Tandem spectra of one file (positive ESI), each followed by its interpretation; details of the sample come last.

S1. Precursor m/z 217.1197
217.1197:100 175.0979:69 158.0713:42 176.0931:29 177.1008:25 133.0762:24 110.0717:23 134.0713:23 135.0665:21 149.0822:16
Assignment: Best ion formula, uncertain: C10H13N6+. (p = 0.81). Eluted at 11.1 min.
Annotated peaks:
- m/z 110.0717 C5H8N3+
- m/z 133.0762 C8H9N2+
- m/z 135.0665 C6H7N4+
- m/z 149.0822 C7H9N4+
- m/z 158.0713 C9H8N3+
- m/z 175.0979 C9H11N4+
- m/z 176.0931 C8H10N5+
- m/z 177.1008 C8H11N5+•
- m/z 217.1197 C10H13N6+ precursor

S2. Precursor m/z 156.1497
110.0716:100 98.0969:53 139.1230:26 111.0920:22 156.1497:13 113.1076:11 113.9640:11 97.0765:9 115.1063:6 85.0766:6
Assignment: Ion C8H18N3+, likely [M+H]+ of C8H17N3; structure open. (p = 0.82). Eluted at 11.1 min.
Annotated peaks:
- m/z 85.0766 C4H9N2+
- m/z 97.0765 C5H9N2+
- m/z 98.0969 C6H12N+
- m/z 111.0920 C6H11N2+
- m/z 113.1076 C6H13N2+
- m/z 139.1230 C8H15N2+
- m/z 156.1497 C8H18N3+ precursor

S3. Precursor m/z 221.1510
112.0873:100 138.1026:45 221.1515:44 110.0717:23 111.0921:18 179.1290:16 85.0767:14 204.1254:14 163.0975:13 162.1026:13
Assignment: Ion C10H17N6+, likely [M+H]+ of C10H16N6; structure open. (p = 0.84). Eluted at 11.2 min.
Annotated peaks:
- m/z 85.0767 C4H9N2+
- m/z 110.0717 C5H8N3+
- m/z 111.0921 C6H11N2+
- m/z 112.0873 C5H10N3+
- m/z 138.1026 C7H12N3+
- m/z 162.1026 C9H12N3+
- m/z 163.0975 C8H11N4+
- m/z 179.1290 C9H15N4+
- m/z 204.1254 C10H14N5+
- m/z 221.1515 C10H17N6+ precursor

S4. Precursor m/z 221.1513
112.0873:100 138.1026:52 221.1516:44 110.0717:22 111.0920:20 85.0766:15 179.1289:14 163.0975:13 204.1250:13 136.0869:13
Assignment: Ion C10H17N6+, likely [M+H]+ of C10H16N6; structure open. (p = 0.84). Eluted at 11.1 min.
Annotated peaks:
- m/z 85.0766 C4H9N2+
- m/z 110.0717 C5H8N3+
- m/z 111.0920 C6H11N2+
- m/z 112.0873 C5H10N3+
- m/z 138.1026 C7H12N3+
- m/z 163.0975 C8H11N4+
- m/z 179.1289 C9H15N4+
- m/z 204.1250 C10H14N5+
- m/z 221.1516 C10H17N6+ precursor

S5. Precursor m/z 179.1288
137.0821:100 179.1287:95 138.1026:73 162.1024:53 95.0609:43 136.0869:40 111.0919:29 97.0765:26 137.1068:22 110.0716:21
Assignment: Ion formula C9H15N4+; adduct and structure open. This scan alone may not settle the call. (p = 0.93). Eluted at 11.3 min.
Annotated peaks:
- m/z 95.0609 C5H7N2+
- m/z 97.0765 C5H9N2+
- m/z 110.0716 C5H8N3+
- m/z 111.0919 C6H11N2+
- m/z 137.1068 C8H13N2+
- m/z 138.1026 C7H12N3+
- m/z 162.1024 C9H12N3+
- m/z 179.1287 C9H15N4+ precursor

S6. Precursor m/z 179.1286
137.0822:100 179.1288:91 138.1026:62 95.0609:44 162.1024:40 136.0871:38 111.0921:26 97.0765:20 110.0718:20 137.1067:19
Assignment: Ion formula C9H15N4+; adduct and structure open. This scan alone may not settle the call. (p = 0.93). Eluted at 11.2 min.
Annotated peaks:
- m/z 95.0609 C5H7N2+
- m/z 97.0765 C5H9N2+
- m/z 110.0718 C5H8N3+
- m/z 111.0921 C6H11N2+
- m/z 138.1026 C7H12N3+
- m/z 162.1024 C9H12N3+
- m/z 179.1288 C9H15N4+ precursor

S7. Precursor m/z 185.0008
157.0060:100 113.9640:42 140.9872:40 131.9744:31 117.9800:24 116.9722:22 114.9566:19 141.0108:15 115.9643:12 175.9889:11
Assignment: Likely inorganic or metal-containing ion. (p = 0.80). Eluted at 11.3 min.

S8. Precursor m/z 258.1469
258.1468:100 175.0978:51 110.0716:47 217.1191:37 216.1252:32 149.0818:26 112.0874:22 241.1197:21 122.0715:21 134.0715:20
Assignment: Best ion formula, uncertain: C12H16N7+. This ion alone may not settle the call. (p = 0.76). Eluted at 11.2 min.
Annotated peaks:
- m/z 110.0716 C5H8N3+
- m/z 112.0874 C5H10N3+
- m/z 149.0818 C7H9N4+
- m/z 175.0978 C9H11N4+
- m/z 216.1252 C11H14N5+
- m/z 217.1191 C10H13N6+
- m/z 241.1197 C12H13N6+
- m/z 258.1468 C12H16N7+ precursor

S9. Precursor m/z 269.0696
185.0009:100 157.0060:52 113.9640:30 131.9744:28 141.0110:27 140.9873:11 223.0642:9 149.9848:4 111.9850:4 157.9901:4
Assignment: Likely calcium adduct ion: CaC9H18O5Na+. (p = 0.63). Eluted at 11.3 min.

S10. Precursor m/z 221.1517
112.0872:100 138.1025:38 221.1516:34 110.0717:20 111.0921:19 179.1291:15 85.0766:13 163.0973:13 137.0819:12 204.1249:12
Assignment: Ion C10H17N6+, likely [M+H]+ of C10H16N6; structure open. (p = 0.84). Eluted at 11.3 min.
Annotated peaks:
- m/z 85.0766 C4H9N2+
- m/z 110.0717 C5H8N3+
- m/z 111.0921 C6H11N2+
- m/z 112.0872 C5H10N3+
- m/z 138.1025 C7H12N3+
- m/z 163.0973 C8H11N4+
- m/z 179.1291 C9H15N4+
- m/z 204.1249 C10H14N5+
- m/z 221.1516 C10H17N6+ precursor

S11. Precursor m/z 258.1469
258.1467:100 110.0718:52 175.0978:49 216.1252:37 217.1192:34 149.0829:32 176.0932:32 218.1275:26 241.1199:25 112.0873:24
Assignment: Best ion formula, uncertain: C12H16N7+. (p = 0.73). Eluted at 11.1 min.
Annotated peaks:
- m/z 110.0718 C5H8N3+
- m/z 112.0873 C5H10N3+
- m/z 149.0829 C7H9N4+
- m/z 175.0978 C9H11N4+
- m/z 176.0932 C8H10N5+
- m/z 216.1252 C11H14N5+
- m/z 217.1192 C10H13N6+
- m/z 218.1275 C10H14N6+•
- m/z 241.1199 C12H13N6+
- m/z 258.1467 C12H16N7+ precursor

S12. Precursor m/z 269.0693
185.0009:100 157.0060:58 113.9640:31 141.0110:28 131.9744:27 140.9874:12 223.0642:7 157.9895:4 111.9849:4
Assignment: Likely calcium adduct ion: CaC9H18O5Na+. (p = 0.63). Eluted at 11.2 min.

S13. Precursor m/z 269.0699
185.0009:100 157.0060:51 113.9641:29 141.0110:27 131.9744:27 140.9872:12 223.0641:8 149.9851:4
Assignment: Likely iron adduct ion: FeC9H17N4O2+. (p = 0.64). Eluted at 11.1 min.

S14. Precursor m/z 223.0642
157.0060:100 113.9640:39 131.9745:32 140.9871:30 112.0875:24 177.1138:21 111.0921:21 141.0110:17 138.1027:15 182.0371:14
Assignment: Likely iron adduct ion: FeC8H18NONa+. (p = 0.90). Eluted at 11.1 min.

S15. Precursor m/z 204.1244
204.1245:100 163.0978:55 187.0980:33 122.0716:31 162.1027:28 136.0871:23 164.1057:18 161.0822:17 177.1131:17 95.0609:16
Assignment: Ion formula C10H14N5+; adduct and structure open. This scan alone may not settle the call. (p = 0.98). Eluted at 11.3 min.
Annotated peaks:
- m/z 95.0609 C5H7N2+
- m/z 162.1027 C9H12N3+
- m/z 163.0978 C8H11N4+
- m/z 164.1057 C8H12N4+•
- m/z 187.0980 C10H11N4+
- m/z 204.1245 C10H14N5+ precursor

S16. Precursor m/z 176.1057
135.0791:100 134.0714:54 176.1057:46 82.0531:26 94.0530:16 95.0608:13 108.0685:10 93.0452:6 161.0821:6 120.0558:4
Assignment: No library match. No formula scored well. Eluted at 11.2 min.

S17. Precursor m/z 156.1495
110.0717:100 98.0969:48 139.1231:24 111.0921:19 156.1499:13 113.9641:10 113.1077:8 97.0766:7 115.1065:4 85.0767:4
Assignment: Ion C8H18N3+, likely [M+H]+ of C8H17N3; structure open. Much of the strong signal is not assigned to this ion. Eluted at 11.2 min.

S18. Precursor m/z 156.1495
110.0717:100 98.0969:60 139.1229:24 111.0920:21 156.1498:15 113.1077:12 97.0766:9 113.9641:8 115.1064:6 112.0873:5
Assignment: Ion C8H18N3+, likely [M+H]+ of C8H17N3; structure open. (p = 0.82). Eluted at 11.0 min.
Annotated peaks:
- m/z 97.0766 C5H9N2+
- m/z 98.0969 C6H12N+
- m/z 111.0920 C6H11N2+
- m/z 112.0873 C5H10N3+
- m/z 113.1077 C6H13N2+
- m/z 139.1229 C8H15N2+
- m/z 156.1498 C8H18N3+ precursor

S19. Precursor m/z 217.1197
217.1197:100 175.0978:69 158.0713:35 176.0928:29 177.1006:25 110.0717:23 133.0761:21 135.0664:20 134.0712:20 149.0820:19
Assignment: Best ion formula, uncertain: C10H13N6+. (p = 0.81). Eluted at 11.2 min.
Annotated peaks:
- m/z 110.0717 C5H8N3+
- m/z 133.0761 C8H9N2+
- m/z 135.0664 C6H7N4+
- m/z 149.0820 C7H9N4+
- m/z 158.0713 C9H8N3+
- m/z 175.0978 C9H11N4+
- m/z 176.0928 C8H10N5+
- m/z 177.1006 C8H11N5+•
- m/z 217.1197 C10H13N6+ precursor

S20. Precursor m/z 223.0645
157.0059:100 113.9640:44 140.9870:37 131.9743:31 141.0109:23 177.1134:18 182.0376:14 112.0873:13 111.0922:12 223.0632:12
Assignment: Likely iron adduct ion: FeC8H18NONa+. (p = 0.91). Eluted at 11.3 min.

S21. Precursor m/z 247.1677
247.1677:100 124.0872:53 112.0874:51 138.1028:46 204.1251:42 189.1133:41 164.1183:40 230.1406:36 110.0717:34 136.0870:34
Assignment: Best ion formula, uncertain: C12H19N6+. (p = 0.75). Eluted at 11.0 min.
Annotated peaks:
- m/z 110.0717 C5H8N3+
- m/z 112.0874 C5H10N3+
- m/z 138.1028 C7H12N3+
- m/z 164.1183 C9H14N3+
- m/z 189.1133 C10H13N4+
- m/z 204.1251 C10H14N5+
- m/z 230.1406 C12H16N5+
- m/z 247.1677 C12H19N6+ precursor

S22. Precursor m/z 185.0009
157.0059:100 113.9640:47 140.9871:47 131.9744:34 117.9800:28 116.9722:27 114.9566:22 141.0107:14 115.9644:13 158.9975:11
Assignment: Likely inorganic or metal-containing ion. (p = 0.80). Eluted at 11.1 min.

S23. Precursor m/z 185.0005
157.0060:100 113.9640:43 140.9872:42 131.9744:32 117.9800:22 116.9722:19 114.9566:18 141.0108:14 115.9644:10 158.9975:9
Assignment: Likely inorganic or metal-containing ion. (p = 0.80). Eluted at 11.2 min.

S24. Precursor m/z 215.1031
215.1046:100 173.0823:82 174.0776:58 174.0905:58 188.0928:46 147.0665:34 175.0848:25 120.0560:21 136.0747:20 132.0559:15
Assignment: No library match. No formula scored well. Neutral losses: HCN to 188.0928. Eluted at 11.3 min.

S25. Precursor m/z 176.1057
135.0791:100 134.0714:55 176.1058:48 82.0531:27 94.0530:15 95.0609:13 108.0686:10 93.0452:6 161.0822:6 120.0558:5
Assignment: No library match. No formula scored well. Eluted at 11.0 min.

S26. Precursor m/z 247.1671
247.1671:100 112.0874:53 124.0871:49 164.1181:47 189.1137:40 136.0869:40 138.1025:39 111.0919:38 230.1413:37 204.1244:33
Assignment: Best ion formula, uncertain: C12H19N6+. This scan alone may not settle the call. (p = 0.76). Eluted at 11.1 min.
Annotated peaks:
- m/z 111.0919 C6H11N2+
- m/z 112.0874 C5H10N3+
- m/z 138.1025 C7H12N3+
- m/z 164.1181 C9H14N3+
- m/z 189.1137 C10H13N4+
- m/z 204.1244 C10H14N5+
- m/z 230.1413 C12H16N5+
- m/z 247.1671 C12H19N6+ precursor

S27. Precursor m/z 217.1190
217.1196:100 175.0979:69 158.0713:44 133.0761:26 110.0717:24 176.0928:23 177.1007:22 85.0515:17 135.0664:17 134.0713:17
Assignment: Best ion formula, uncertain: C10H13N6+. (p = 0.78). Eluted at 11.0 min.
Annotated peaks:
- m/z 110.0717 C5H8N3+
- m/z 133.0761 C8H9N2+
- m/z 135.0664 C6H7N4+
- m/z 158.0713 C9H8N3+
- m/z 175.0979 C9H11N4+
- m/z 176.0928 C8H10N5+
- m/z 217.1196 C10H13N6+ precursor

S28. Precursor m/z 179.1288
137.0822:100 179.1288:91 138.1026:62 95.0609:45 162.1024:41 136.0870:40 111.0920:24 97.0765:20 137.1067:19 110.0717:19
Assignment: Ion formula C9H15N4+; adduct and structure open. This scan alone may not settle the call. (p = 0.92). Eluted at 11.1 min.
Annotated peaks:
- m/z 95.0609 C5H7N2+
- m/z 97.0765 C5H9N2+
- m/z 110.0717 C5H8N3+
- m/z 111.0920 C6H11N2+
- m/z 138.1026 C7H12N3+
- m/z 162.1024 C9H12N3+
- m/z 179.1288 C9H15N4+ precursor

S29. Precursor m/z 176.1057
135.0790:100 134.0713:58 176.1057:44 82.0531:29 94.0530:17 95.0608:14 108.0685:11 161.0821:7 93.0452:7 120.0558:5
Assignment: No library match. No formula scored well. Eluted at 11.1 min.

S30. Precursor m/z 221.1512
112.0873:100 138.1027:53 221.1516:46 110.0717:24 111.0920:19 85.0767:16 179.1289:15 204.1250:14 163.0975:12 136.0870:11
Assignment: Ion C10H17N6+, likely [M+H]+ of C10H16N6; structure open. (p = 0.84). Eluted at 11.0 min.
Annotated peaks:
- m/z 85.0767 C4H9N2+
- m/z 110.0717 C5H8N3+
- m/z 111.0920 C6H11N2+
- m/z 112.0873 C5H10N3+
- m/z 138.1027 C7H12N3+
- m/z 163.0975 C8H11N4+
- m/z 179.1289 C9H15N4+
- m/z 204.1250 C10H14N5+
- m/z 221.1516 C10H17N6+ precursor

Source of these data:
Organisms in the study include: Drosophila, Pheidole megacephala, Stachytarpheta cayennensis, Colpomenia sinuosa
Mass spectrometer: Q Exactive
Preparation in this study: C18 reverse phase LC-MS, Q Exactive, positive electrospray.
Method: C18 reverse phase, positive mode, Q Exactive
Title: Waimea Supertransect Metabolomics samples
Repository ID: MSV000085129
